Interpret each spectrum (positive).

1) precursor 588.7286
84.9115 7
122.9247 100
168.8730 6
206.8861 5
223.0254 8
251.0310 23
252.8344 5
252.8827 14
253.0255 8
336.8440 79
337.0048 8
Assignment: Reads as inorganic or metal-containing ion. (p = 0.80). It comes off at 1.0 min.

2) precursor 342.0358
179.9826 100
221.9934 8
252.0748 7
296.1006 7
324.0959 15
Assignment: Mass differences fit C6H10O5 to 179.9826. Tentative formulas, best first: C6H18NO11P2+ (55% of fragment height). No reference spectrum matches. It comes off at 1.1 min.

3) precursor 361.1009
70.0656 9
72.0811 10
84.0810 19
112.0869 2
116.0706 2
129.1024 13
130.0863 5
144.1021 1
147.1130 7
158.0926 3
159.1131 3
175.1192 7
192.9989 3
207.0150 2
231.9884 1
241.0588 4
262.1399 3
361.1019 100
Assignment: By mass alone: 159.1131 C7H15N2O2+, 158.0926 C6H12N3O2+, 147.1130 C6H15N2O2+, 144.1021 C7H14NO2+, 130.0863 C6H12NO2+, 129.1024 C6H13N2O+, 116.0706 C5H10NO2+, 112.0869 C5H10N3+, 84.0810 C5H10N+, 72.0811 C4H10N+, 70.0656 C4H8N+. Commonly read as 84.0810 (lysine or pipecolate immonium), 70.0656 (proline immonium), though other structures fit. No confident formula. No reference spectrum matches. It comes off at 1.1 min.

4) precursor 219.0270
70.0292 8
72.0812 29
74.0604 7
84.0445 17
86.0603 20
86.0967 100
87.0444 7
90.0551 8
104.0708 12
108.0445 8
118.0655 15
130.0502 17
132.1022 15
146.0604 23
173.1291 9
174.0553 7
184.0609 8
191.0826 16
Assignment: By mass alone: 130.0502 C5H8NO3+, 90.0551 C3H8NO2+, 86.0603 C4H8NO+, 84.0445 C4H6NO+, 74.0604 C3H8NO+, 70.0292 C3H4NO+. Commonly read as 84.0445 (glutamate or glutamine fragment), though other structures fit. No confident formula. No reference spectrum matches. It comes off at 1.5 min.

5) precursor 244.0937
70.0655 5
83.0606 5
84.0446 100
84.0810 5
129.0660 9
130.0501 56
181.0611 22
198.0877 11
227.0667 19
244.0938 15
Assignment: [M+H]+ of C9H13N3O5, probably gamma-Glutamyl-beta-cyanoalanine, N#CCC(NC(=O)CCC(N)C(=O)O)C(=O)O. Likely class: Carboxylic acids and derivatives. (p = 0.74). It comes off at 2.3 min.
Fragment ions: 70.0655: C4H8N+ | 83.0606: C4H7N2+ | 84.0446: C4H6NO+ | 84.0810: C5H10N+ | 129.0660: C5H9N2O2+ | 130.0501: C5H8NO3+ | 181.0611: C8H9N2O3+ (loss of CH5NO2) | 198.0877: C8H12N3O3+ (loss of CH2O2) | 227.0667: C9H11N2O5+ (loss of NH3) | 244.0938: C9H14N3O5+ (precursor)
Chance of each structure for C9H13N3O5 [M+H]+: gamma-Glutamyl-beta-cyanoalanine, N#CCC(NC(=O)CCC(N)C(=O)O)C(=O)O (0.74) | none of these (0.26)

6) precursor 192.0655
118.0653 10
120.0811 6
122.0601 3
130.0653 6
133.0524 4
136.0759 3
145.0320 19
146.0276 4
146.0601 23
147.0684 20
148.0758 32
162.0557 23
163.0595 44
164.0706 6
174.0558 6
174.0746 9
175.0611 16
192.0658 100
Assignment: C10H10NO3+; most likely C10H9NO3 as [M+H]+. No structure assigned. (p = 0.78). It comes off at 2.6 min.
Fragment ions: 118.0653: C8H8N+ (loss of C2H2O3) | 120.0811: C8H10N+ (loss of C2O3) | 122.0601: C7H8NO+ (loss of C3H2O2) | 130.0653: C9H8N+ (loss of CH2O3) | 136.0759: C8H10NO+ (loss of C2O2) | 146.0601: C9H8NO+ (loss of CH2O2) | 147.0684: C9H9NO+• | 148.0758: C9H10NO+ (loss of CO2) | 162.0557: C9H8NO2+ (loss of CH2O) | 164.0706: C9H10NO2+ (loss of CO) | 174.0558: C10H8NO2+ (loss of H2O) | 192.0658: C10H10NO3+ (precursor)

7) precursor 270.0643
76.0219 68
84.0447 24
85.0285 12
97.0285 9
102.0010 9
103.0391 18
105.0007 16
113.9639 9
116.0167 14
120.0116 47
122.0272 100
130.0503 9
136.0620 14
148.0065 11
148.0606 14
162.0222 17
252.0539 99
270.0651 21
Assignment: Ion formula probably C8H16NO7S+. (p = 0.81). It comes off at 3.5 min.
Fragment ions: 76.0219: C2H6NS+ | 84.0447: C4H6NO+ | 85.0285: C4H5O2+ | 97.0285: C5H5O2+ | 102.0010: C3H4NOS+ | 103.0391: C4H7O3+ | 105.0007: C3H5O2S+ | 113.9639: C3NO2S+ | 116.0167: C4H6NOS+ | 120.0116: C3H6NO2S+ | 122.0272: C3H8NO2S+ | 130.0503: C5H8NO3+ | 148.0065: C4H6NO3S+ | 148.0606: C5H10NO4+ | 162.0222: C5H8NO3S+ | 252.0539: C8H14NO6S+ (loss of H2O) | 270.0651: C8H16NO7S+ (precursor)

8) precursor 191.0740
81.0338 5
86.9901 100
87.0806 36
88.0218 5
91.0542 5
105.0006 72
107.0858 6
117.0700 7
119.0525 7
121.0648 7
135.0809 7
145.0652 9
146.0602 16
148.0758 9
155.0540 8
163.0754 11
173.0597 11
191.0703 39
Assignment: Ion formula probably C8H15O3S+. (p = 0.54). It comes off at 3.7 min.
Fragment ions: 81.0338: C5H5O+ | 86.9901: C3H3OS+ | 87.0806: C5H11O+ | 91.0542: C7H7+ | 105.0006: C3H5O2S+ (loss of C5H10O) | 107.0858: C8H11+ (loss of H4O3S) | 119.0525: C5H11OS+ (loss of C3H4O2) | 121.0648: C8H9O+ (loss of H6O2S)

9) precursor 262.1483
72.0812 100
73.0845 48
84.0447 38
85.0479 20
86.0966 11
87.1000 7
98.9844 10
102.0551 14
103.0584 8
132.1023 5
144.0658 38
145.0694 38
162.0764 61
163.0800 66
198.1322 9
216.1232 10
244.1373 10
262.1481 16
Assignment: C11H21N2O5+; most likely C11H20N2O5 as [M+H]+. No structure assigned. Likely class: Carboxylic acids and derivatives. What was isolated is the M+1 isotope of that ion. (p = 0.84). It comes off at 4.2 min.

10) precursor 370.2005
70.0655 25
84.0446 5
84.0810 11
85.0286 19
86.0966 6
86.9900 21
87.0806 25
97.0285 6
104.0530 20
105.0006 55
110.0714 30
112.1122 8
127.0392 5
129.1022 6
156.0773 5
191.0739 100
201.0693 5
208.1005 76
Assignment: By mass alone: 129.1022 C6H13N2O+, 112.1122 C7H14N+, 110.0714 C5H8N3+, 97.0285 C5H5O2+, 87.0806 C5H11O+, 86.0966 C5H12N+, 85.0286 C4H5O2+, 84.0810 C5H10N+, 70.0655 C4H8N+. Commonly read as 110.0714 (histidine immonium), 70.0655 (proline immonium), though other structures fit. No confident formula. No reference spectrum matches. It comes off at 7.3 min.

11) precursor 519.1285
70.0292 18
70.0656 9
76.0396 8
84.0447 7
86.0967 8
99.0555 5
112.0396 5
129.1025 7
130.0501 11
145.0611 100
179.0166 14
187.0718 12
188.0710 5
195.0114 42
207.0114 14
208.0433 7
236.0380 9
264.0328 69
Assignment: By mass alone: 145.0611 C5H9N2O3+, 130.0501 C5H8NO3+, 129.1025 C6H13N2O+, 99.0555 C4H7N2O+, 86.0967 C5H12N+, 84.0447 C4H6NO+, 76.0396 C2H6NO2+, 70.0656 C4H8N+, 70.0292 C3H4NO+. Tentative formulas, best first: C20H27N2O12S+ (100% of fragment height). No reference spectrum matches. It comes off at 7.5 min.

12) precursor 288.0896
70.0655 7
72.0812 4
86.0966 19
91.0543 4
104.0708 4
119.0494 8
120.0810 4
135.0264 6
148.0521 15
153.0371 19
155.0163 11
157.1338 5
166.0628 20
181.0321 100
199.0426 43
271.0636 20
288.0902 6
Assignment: C12H18NO5S+; most likely C12H17NO5S as [M+H]+. No structure assigned. Likely class: Carboxylic acids and derivatives. (p = 0.79). It comes off at 7.5 min.
Fragment ions: 70.0655: C4H8N+ | 72.0812: C4H10N+ | 86.0966: C5H12N+ | 91.0543: C7H7+ | 104.0708: C4H10NO2+ | 119.0494: C8H7O+ | 120.0810: C8H10N+ | 135.0264: C8H7S+ | 148.0521: C9H8O2+• | 153.0371: C8H9OS+ | 155.0163: C7H7O2S+ | 166.0628: C9H10O3+• | 181.0321: C9H9O2S+ | 199.0426: C9H11O3S+ (loss of C3H7NO2) | 271.0636: C12H15O5S+ (loss of NH3) | 288.0902: C12H18NO5S+ (precursor)
Chance of each structure for C12H17NO5S [M+H]+: NC(CSc1cc(CCCO)cc(O)c1O)C(=O)O (in silico) (0.11) | none of these (0.89)

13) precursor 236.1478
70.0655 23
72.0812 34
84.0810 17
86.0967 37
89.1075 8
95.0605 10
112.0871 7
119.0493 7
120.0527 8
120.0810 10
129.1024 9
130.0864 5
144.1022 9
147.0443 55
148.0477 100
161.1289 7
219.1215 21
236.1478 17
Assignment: Composition C13H19N2O2+; not identified further. Likely class: Cinnamic acids and derivatives. What was isolated is the M+1 isotope of that ion. (p = 0.98). It comes off at 7.6 min.

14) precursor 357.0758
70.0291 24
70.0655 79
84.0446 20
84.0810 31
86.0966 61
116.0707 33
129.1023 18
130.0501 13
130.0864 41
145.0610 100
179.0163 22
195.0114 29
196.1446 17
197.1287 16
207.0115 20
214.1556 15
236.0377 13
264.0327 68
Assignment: Tentative formulas, best first: C14H17N2O7S+ (93% of fragment height). If right, neutral C14H16N2O7S, [M+H]+. Under C14H17N2O7S+: peaks explained: 264.0327 C12H10NO4S+, 236.0377 C11H10NO3S+, 207.0115 C10H7O3S+, 195.0114 C9H7O3S+, 179.0163 C9H7O2S+, 145.0610 C5H9N2O3+, 130.0864 C6H12NO2+, 130.0501 C5H8NO3+, 129.1023 C6H13N2O+, 116.0707 C5H10NO2+, 86.0966 C5H12N+, 84.0810 C5H10N+, 84.0446 C4H6NO+, 70.0655 C4H8N+, 70.0291 C3H4NO+. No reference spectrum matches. It comes off at 7.6 min.

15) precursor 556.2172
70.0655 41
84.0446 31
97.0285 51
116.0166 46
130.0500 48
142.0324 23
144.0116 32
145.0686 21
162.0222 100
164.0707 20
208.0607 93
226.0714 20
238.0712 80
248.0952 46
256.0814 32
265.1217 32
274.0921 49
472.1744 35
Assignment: C21H38N3O12S+; most likely C21H37N3O12S as [M+H]+. No structure assigned. Likely class: Carboxylic acids and derivatives. A better scan would help confirm this. (p = 0.85). It comes off at 8.0 min.
Fragment ions: 70.0655: C4H8N+ | 84.0446: C4H6NO+ | 97.0285: C5H5O2+ | 116.0166: C4H6NOS+ | 130.0500: C5H8NO3+ | 142.0324: C6H8NOS+ | 144.0116: C5H6NO2S+ | 145.0686: C7H13OS+ | 162.0222: C5H8NO3S+ | 164.0707: C9H10NO2+ | 208.0607: C10H10NO4+ | 226.0714: C10H12NO5+ | 238.0712: C11H12NO5+ | 248.0952: C10H18NO4S+ | 256.0814: C11H14NO6+ | 274.0921: C11H16NO7+ | 472.1744: C20H30N3O8S+ (loss of CH8O4)

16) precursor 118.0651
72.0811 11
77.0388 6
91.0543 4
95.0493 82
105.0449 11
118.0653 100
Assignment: Composition C8H8N+; not identified further. A better scan would help confirm this. It comes off at 8.0 min.

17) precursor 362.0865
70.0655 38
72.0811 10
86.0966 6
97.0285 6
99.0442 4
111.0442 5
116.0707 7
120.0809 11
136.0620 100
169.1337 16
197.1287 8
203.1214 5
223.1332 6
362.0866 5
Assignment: C11H17N5O7P+; most likely C11H16N5O7P as [M+H]+. No structure assigned. (p = 0.99). It comes off at 8.0 min.
Fragment ions: 70.0655: C4H8N+ | 72.0811: C4H10N+ | 86.0966: C5H12N+ | 97.0285: C5H5O2+ | 99.0442: C5H7O2+ | 111.0442: C6H7O2+ | 116.0707: C5H10NO2+ | 120.0809: C8H10N+ | 136.0620: C5H6N5+ | 169.1337: C9H17N2O+ | 197.1287: C10H17N2O2+ | 362.0866: C11H17N5O7P+ (precursor)
Chance of each structure for C11H16N5O7P [M+H]+: 2'-O-methyladenosine 5'-monophosphate, COC1C(O)C(COP(=O)(O)O)OC1n1cnc2c(N)ncnc21 (0.08) | COC1C(OP(=O)(O)O)C(CO)OC1n1cnc2c(N)ncnc21 (0.08) | none of these (0.84)

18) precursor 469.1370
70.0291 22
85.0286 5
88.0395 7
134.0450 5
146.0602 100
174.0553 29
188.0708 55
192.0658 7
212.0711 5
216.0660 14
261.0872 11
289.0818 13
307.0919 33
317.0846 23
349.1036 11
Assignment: By mass alone: 88.0395 C3H6NO2+, 70.0291 C3H4NO+. No confident formula. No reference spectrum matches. It comes off at 8.2 min.

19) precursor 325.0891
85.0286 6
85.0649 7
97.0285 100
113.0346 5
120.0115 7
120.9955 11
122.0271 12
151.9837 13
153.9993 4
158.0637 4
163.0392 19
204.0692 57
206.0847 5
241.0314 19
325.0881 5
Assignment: C11H21N2O5S2+; most likely C11H20N2O5S2 as [M+H]+. No structure assigned. Likely class: Carboxylic acids and derivatives. A better scan would help confirm this. (p = 0.90). It comes off at 8.3 min.
Fragment ions: 85.0286: C4H5O2+ | 85.0649: C5H9O+ | 97.0285: C5H5O2+ | 113.0346: C4H5N2O2+ | 120.0115: C3H6NO2S+ | 120.9955: C3H5O3S+ | 122.0271: C3H8NO2S+ | 151.9837: C3H6NO2S2+ | 153.9993: C3H8NO2S2+ | 158.0637: C7H12NOS+ | 163.0392: C9H7O3+ | 204.0692: C8H14NO3S+ | 206.0847: C8H16NO3S+ | 241.0314: C6H13N2O4S2+ (loss of C5H8O) | 325.0881: C11H21N2O5S2+ (precursor)
Chance of each structure for C11H20N2O5S2 [M+H]+: CCCCC(=O)NC(CSSCC(N)C(=O)O)C(=O)O (in silico) (0.18) | none of these (0.82)

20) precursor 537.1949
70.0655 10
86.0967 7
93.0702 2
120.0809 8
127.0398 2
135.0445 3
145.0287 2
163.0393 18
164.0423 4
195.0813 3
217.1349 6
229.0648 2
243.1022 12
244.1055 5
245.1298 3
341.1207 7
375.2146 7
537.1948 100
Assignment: By mass alone: 127.0398 C6H7O3+, 120.0809 C8H10N+, 93.0702 C7H9+, 86.0967 C5H12N+, 70.0655 C4H8N+. Commonly read as 120.0809 (phenylalanine immonium), 86.0967 (leucine or isoleucine immonium), 70.0655 (proline immonium), though other structures fit. Tentative formulas, best first: C21H33N2O14+ (91% of fragment height). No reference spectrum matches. It comes off at 9.0 min.

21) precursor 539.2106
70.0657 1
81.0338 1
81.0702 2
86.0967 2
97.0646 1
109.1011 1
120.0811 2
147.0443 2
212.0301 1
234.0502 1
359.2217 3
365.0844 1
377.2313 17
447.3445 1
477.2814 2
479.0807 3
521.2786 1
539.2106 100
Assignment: By mass alone: 120.0811 C8H10N+, 109.1011 C8H13+, 86.0967 C5H12N+, 81.0702 C6H9+. No confident formula. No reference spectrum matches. It comes off at 9.1 min.

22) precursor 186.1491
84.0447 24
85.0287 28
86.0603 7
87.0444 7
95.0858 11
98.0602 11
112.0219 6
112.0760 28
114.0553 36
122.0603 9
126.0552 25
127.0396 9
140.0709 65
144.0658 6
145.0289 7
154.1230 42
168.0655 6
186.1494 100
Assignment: Composition C10H20NO2+; not identified further. (p = 0.96). It comes off at 9.1 min.
Fragment ions: 84.0447: C4H6NO+ | 85.0287: C4H5O2+ | 86.0603: C4H8NO+ | 87.0444: C4H7O2+ (loss of C6H13N) | 95.0858: C7H11+ (loss of C3H9NO2) | 98.0602: C5H8NO+ (loss of C5H12O) | 112.0760: C6H10NO+ (loss of C4H10O) | 114.0553: C5H8NO2+ (loss of C5H12) | 154.1230: C9H16NO+ (loss of CH4O) | 186.1494: C10H20NO2+ (precursor)

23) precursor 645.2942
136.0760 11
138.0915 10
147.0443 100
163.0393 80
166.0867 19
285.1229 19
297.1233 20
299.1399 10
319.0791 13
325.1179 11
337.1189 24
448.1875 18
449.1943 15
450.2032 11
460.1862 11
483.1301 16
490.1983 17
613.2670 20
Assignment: C35H41N4O8+; most likely C35H40N4O8 as [M+H]+. No structure assigned. Likely class: Tetrapyrroles and derivatives. A better scan would help confirm this. (p = 0.82). It comes off at 9.3 min.
Fragment ions: 136.0760: C8H10NO+ | 138.0915: C8H12NO+ | 147.0443: C9H7O2+ | 163.0393: C9H7O3+ | 166.0867: C9H12NO2+ | 285.1229: C16H17N2O3+ | 297.1233: C17H17N2O3+ | 299.1399: C17H19N2O3+ | 319.0791: C14H13N3O6+• | 325.1179: C18H17N2O4+ | 337.1189: C19H17N2O4+ | 448.1875: C25H26N3O5+ | 449.1943: C22H29N2O8+ | 450.2032: C25H28N3O5+ | 460.1862: C26H26N3O5+ | 483.1301: C28H21NO7+• | 490.1983: C27H28N3O6+ | 613.2670: C34H37N4O7+ (loss of CH4O)
Chance of each structure for C35H40N4O8 [M+H]+: C=CC1=C(C)C(Cc2[nH]c(C3c4[nH]c(Cc5[nH]c(C=O)c(C)c5CCO)c(C)c4C(=O)C3C(=O)OC)c(CCC(=O)O)c2C)NC1=O (0.30) | none of these (0.70)

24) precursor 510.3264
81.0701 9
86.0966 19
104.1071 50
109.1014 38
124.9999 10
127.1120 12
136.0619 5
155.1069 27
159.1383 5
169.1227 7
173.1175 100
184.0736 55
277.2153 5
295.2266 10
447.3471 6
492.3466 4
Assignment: By mass alone: 173.1175 C9H17O3+, 169.1227 C10H17O2+, 159.1383 C9H19O2+, 155.1069 C9H15O2+, 136.0619 C5H6N5+, 127.1120 C8H15O+, 109.1014 C8H13+, 104.1071 C5H14NO+, 86.0966 C5H12N+, 81.0701 C6H9+. Commonly read as 104.1071 (choline), though other structures fit. No confident formula. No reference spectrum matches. It comes off at 10.1 min.

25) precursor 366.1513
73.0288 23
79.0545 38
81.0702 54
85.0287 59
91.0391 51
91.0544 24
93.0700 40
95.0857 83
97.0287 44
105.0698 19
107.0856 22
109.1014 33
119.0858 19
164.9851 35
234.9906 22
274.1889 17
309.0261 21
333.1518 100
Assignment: By mass alone: 119.0858 C9H11+, 109.1014 C8H13+, 107.0856 C8H11+, 105.0698 C8H9+, 97.0287 C5H5O2+, 95.0857 C7H11+, 93.0700 C7H9+, 91.0544 C7H7+, 91.0391 C3H7O3+, 85.0287 C4H5O2+, 81.0702 C6H9+, 79.0545 C6H7+, 73.0288 C3H5O2+. Commonly read as 91.0544 (benzyl or tropylium), though other structures fit. Tentative formulas, best first: C22H21FNO3+ (83% of fragment height). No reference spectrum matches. It comes off at 11.1 min.

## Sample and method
Organism: Solanum lycopersicum
MS platform: Q Exactive
Sample metadata: material: Endocarp; method: Scherzo column, positive ESI, Q Exactive; extract: methanol-water (1:1)
Data set: Tomato Endophyte Positive Mode
Tags: Tomato, Endophyte
Repository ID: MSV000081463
